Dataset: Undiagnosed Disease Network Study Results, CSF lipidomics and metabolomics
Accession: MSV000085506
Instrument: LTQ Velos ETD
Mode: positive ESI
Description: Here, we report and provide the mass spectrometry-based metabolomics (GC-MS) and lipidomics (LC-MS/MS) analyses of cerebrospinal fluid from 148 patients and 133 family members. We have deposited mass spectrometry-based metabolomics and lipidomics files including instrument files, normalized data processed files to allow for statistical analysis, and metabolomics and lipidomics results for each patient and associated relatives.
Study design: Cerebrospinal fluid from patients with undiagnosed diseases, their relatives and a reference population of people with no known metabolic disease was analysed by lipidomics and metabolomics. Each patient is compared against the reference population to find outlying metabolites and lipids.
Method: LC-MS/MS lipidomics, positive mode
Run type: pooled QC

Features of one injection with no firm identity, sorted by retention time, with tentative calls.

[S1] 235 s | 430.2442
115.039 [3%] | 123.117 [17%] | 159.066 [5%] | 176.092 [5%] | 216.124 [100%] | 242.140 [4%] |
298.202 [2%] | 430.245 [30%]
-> Likely COC(=O)CCC(=O)OCCN1C(C)(C)CC(OC(=O)CCC(=O)OC)CC1(C)C (C21H35NO8, [M+H]+). Likely class: Carboxylic acids and derivatives. (p = 0.77).
Structure candidates for C21H35NO8 [M+H]+, most likely first: COC(=O)CCC(=O)OCCN1C(C)(C)CC(OC(=O)CCC(=O)OC)CC1(C)C 0.77; something else 0.23
Fragment ions: 123.117 C9H15+; 159.066 C7H11O4+ (*CCOC(=O)CCC(=O)OC); 176.092 C7H14NO4+; 216.124 C10H18NO4+; 242.140 C12H20NO4+; 430.245 C21H36NO8+ (precursor)

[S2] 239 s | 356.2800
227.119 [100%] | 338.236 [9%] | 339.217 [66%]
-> Best ion formula, uncertain: C20H38NO4+. Some main peaks are unassigned, so the spectrum may be mixed.

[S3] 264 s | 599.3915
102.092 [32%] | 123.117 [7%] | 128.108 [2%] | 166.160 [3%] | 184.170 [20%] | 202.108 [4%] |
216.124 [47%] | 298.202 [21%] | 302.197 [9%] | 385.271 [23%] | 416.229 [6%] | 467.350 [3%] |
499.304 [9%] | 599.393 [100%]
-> Small ions: 166.160 C11H20N+, 123.117 C9H15+, 102.092 C5H12NO+. Tentative formulas, best first: C31H55N2O9+ (score 0.46, explains 100%). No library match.

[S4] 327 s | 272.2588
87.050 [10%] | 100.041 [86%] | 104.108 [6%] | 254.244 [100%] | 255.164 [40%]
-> Composition C16H34NO2+; not identified further.

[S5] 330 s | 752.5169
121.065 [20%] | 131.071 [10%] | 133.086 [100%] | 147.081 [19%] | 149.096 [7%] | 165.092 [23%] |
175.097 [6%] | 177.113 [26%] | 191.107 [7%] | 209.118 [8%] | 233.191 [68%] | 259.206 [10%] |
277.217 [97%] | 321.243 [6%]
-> [M+NH4]+ of C38H70O13; a weak lead is CC(C)(C)CC(C)(C)c1ccc(OCCOCCOCCOCCOCCOCCOCCOCCOCCOCCOCCOCCO)cc1 or something close to it. (p = 0.51).
Structure candidates for C38H70O13 [M+NH4]+, most likely first: CC(C)(C)CC(C)(C)c1ccc(OCCOCCOCCOCCOCCOCCOCCOCCOCCOCCOCCOCCO)cc1 0.42; CCCCCCCCc1ccc(OCCOCCOCCOCCOCCOCCOCCOCCOCCOCCOCCOCCO)cc1 0.17; something else 0.41
Fragment ions: 121.065 C8H9O+; 131.071 C6H11O3+; 133.086 C6H13O3+; 147.081 C10H11O+; 149.096 C10H13O+; 165.092 C10H13O2+; 175.097 C8H15O4+; 177.113 C8H17O4+; 191.107 C12H15O2+; 209.118 C12H17O3+; 233.191 C16H25O+; 259.206 C18H27O+; 277.217 C18H29O2+; 321.243 C20H33O3+

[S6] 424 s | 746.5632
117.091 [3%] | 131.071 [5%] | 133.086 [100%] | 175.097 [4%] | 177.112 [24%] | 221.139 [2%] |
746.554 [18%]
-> [M+NH4]+ of C37H76O13; a weak lead is CCCCCCCCCCCCCOCCOCCOCCOCCOCCOCCOCCOCCOCCOCCOCCOCCO or something close to it. Likely class: Organooxygen compounds. (p = 0.51).
Structure candidates for C37H76O13 [M+NH4]+, most likely first: CCCCCCCCCCCCCOCCOCCOCCOCCOCCOCCOCCOCCOCCOCCOCCOCCO 0.35; CC(C)CCCCCCCCCCOCCOCCOCCOCCOCCOCCOCCOCCOCCOCCOCCOCCO 0.06; something else 0.59
Fragment ions: 131.071 C6H11O3+; 133.086 C6H13O3+; 177.112 C8H17O4+

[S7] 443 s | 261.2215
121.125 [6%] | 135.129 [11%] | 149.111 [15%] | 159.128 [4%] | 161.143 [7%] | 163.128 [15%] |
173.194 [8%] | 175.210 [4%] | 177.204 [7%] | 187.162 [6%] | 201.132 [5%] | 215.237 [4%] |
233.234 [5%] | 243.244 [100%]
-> Best ion formula, uncertain: C18H29O+. A better scan would help confirm this. Some main peaks are unassigned, so the spectrum may be mixed.

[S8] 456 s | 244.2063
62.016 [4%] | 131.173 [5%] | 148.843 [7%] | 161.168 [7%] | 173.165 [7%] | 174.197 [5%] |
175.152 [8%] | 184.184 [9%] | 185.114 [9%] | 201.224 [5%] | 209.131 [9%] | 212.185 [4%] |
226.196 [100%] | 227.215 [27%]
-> Neutral losses: H2O to 226.196. Formula: undetermined. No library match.

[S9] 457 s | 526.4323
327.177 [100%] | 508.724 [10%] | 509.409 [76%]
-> Composition C27H60NO8+; not identified further. A better scan would help confirm this. Some main peaks are unassigned, so the spectrum may be mixed.

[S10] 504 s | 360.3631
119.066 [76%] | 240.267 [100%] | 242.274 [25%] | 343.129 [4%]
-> Composition C25H46N+; not identified further.

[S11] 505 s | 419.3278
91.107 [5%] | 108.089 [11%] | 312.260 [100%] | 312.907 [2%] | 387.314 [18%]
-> Composition C25H43N2O3+; not identified further. A better scan would help confirm this. Some main peaks are unassigned, so the spectrum may be mixed.

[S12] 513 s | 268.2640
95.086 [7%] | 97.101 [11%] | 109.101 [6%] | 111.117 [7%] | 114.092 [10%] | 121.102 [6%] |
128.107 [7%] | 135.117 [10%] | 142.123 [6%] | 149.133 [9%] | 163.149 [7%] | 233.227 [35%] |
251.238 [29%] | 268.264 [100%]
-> Probably FA 17:1 amide, C17H33NO, as [M+H]+. (p = 0.81).
Fragment ions: 95.086 C7H11+; 97.101 C7H13+; 109.101 C8H13+; 111.117 C8H15+; 114.092 C6H12NO+; 121.102 C9H13+; 128.107 C7H14NO+; 135.117 C10H15+; 142.123 C8H16NO+; 233.227 C17H29+ (H2O + NH3 lost); 251.238 C17H31O+ (NH3 lost); 268.264 C17H34NO+ (precursor)

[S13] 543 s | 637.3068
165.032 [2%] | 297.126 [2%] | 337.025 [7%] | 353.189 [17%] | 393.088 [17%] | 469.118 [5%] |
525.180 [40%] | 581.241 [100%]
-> Tentative formulas, best first: C33H51O8P2+ (score 0.16, explains 100%). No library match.

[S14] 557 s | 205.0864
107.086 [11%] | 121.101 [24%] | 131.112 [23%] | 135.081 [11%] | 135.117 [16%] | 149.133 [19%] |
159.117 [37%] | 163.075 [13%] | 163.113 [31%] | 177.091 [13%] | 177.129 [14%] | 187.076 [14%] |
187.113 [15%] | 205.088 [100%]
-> Best ion formula, uncertain: C12H13O3+. A better scan would help confirm this.

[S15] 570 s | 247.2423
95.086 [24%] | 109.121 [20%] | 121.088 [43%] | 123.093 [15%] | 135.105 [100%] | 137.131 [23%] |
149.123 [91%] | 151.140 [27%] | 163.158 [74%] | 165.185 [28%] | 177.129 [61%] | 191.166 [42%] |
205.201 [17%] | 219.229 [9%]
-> Composition C18H31+; not identified further. A better scan would help confirm this. Some main peaks are unassigned, so the spectrum may be mixed.

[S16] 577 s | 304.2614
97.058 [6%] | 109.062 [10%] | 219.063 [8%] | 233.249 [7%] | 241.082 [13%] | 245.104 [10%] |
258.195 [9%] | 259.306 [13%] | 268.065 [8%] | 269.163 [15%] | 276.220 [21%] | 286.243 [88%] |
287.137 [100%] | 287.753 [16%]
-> Composition C18H35NNaO+; not identified further. Another ion of the same compound would help confirm this.

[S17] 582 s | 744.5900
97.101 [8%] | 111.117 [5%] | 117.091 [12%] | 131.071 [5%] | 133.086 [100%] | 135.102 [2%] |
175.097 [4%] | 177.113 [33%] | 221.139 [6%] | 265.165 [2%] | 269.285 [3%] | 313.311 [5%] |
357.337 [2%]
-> Tentative formulas, best first: C42H83NO7P+ (score 0.85, explains 95%). If right, neutral C42H82NO7P, [M+H]+. If C42H83NO7P+: main product ions: 313.311 C20H41O2+, 131.071 C6H11O3+, 117.091 C6H13O2+, 111.117 C8H15+, 97.101 C7H13+. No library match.

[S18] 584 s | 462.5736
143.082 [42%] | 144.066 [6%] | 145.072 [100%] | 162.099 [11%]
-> Small ions: 144.066 C6H10NO3+, 143.082 C6H11N2O2+. Formula: undetermined. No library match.

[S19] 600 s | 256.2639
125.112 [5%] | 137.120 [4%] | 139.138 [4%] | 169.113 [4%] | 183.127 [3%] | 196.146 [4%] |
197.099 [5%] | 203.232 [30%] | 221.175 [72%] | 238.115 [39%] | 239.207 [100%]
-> Best ion formula, uncertain: C16H34NO+. A better scan would help confirm this.

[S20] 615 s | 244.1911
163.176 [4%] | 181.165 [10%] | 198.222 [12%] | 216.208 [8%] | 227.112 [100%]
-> Best ion formula, uncertain: C13H26NO3+. Some main peaks are unassigned, so the spectrum may be mixed.

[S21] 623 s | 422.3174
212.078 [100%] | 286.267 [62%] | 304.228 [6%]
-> Best ion formula, uncertain: C27H40N3O+.

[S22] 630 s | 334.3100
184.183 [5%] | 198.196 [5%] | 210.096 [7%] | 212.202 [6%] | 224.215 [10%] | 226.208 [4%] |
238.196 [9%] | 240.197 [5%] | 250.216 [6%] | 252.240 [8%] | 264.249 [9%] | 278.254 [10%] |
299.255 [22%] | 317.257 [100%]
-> Best ion formula, uncertain: C22H40NO+. A better scan would help confirm this. Some main peaks are unassigned, so the spectrum may be mixed.

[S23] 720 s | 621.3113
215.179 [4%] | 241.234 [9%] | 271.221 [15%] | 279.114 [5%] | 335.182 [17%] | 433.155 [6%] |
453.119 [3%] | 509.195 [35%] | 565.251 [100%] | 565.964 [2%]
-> Ion C33H51O7P2+, likely [M+H]+ of C33H50O7P2; structure open. A better scan would help confirm this. (p = 0.89).
Structure candidates for C33H50O7P2 [M+H]+, most likely first: CC(C)(C)c1ccc(OP2OCC3(CO2)COP(=O)(Oc2ccc(C(C)(C)C)cc2C(C)(C)C)OC3)c(C(C)(C)C)c1 0.29; CC(C)(C)c1ccc(OP2(=O)OCC3(CO2)COP(=O)(c2ccc(C(C)(C)C)cc2C(C)(C)C)OC3)c(C(C)(C)C)c1 (in silico) 0.03; something else 0.68
Fragment ions: 279.114 C15H20O3P+; 433.155 C19H31O7P2+; 565.251 C29H43O7P2+ (C4H8 lost)

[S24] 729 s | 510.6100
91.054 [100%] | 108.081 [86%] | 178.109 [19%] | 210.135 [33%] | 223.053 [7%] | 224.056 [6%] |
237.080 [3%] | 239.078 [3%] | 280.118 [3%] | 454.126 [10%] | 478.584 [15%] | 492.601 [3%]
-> Neutral losses: CH4O to 478.584. Small ions: 108.081 C7H10N+, 91.054 C7H7+. Possible markers: 91.054 (benzyl or tropylium). Formula: undetermined. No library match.

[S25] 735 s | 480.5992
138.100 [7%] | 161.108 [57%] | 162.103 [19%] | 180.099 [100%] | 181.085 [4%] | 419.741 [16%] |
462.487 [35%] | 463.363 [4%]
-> Small ions: 162.103 C9H12N3+, 161.108 C10H13N2+. Formula: undetermined. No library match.

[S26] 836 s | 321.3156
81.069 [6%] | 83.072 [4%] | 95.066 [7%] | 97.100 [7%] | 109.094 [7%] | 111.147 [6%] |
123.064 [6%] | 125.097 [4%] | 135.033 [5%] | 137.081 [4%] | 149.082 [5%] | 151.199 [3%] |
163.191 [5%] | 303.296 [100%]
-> Best ion formula, uncertain: C22H41O+. Another ion of the same compound would help confirm this. Some main peaks are unassigned, so the spectrum may be mixed.

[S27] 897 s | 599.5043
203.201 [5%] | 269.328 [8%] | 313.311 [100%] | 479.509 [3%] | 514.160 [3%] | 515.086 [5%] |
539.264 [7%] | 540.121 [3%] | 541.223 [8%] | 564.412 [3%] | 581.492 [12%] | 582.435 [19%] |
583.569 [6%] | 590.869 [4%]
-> Best ion formula, uncertain: C39H67O4+. (p = 0.59).
Fragment ions: 203.201 C12H27O2+; 313.311 C20H41O2+; 581.492 C39H65O3+ (H2O lost)

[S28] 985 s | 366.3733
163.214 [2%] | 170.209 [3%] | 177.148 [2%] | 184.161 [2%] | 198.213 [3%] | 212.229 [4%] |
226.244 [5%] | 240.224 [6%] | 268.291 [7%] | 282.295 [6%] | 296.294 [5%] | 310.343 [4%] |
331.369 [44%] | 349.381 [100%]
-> Best ion formula, uncertain: C24H48NO+. A better scan would help confirm this. Some main peaks are unassigned, so the spectrum may be mixed.

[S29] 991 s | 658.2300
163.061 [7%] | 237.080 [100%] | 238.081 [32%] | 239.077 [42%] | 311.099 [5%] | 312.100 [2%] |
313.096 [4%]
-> Tentative formulas, best first: C37H40NO6S2+ (score 0.38, explains 100%). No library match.
